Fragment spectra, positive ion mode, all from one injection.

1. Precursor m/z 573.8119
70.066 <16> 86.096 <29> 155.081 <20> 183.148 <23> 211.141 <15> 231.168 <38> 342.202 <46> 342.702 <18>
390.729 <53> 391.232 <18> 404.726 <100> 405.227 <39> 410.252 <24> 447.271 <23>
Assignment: Fragments with one fitting formula: 86.096 C5H12N+, 70.066 C4H8N+. Possible markers: 86.096 (leucine or isoleucine immonium), 70.066 (proline immonium). It comes off at 4.6 min.

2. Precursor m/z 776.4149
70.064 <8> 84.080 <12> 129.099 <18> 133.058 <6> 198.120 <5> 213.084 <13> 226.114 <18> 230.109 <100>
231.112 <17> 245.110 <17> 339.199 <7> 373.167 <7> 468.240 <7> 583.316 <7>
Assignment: Fragments with one fitting formula: 84.080 C5H10N+, 70.064 C4H8N+. It comes off at 4.7 min.

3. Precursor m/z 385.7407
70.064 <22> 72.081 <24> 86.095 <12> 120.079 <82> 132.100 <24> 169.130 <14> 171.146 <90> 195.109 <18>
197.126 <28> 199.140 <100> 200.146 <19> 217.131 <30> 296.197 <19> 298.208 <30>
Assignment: Fragments with one fitting formula: 86.095 C5H12N+, 72.081 C4H10N+, 70.064 C4H8N+. Possible markers: 70.064 (proline immonium). It comes off at 4.8 min.

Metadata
Source given for the study: food metagenome
Mass spectrometer: maXis
Extract: ethanol-water (19:1)
Method: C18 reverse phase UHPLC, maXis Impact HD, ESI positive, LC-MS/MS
Material: sweet Provolone cheese
Study: GFOP - Food - Italy - Italy plate1
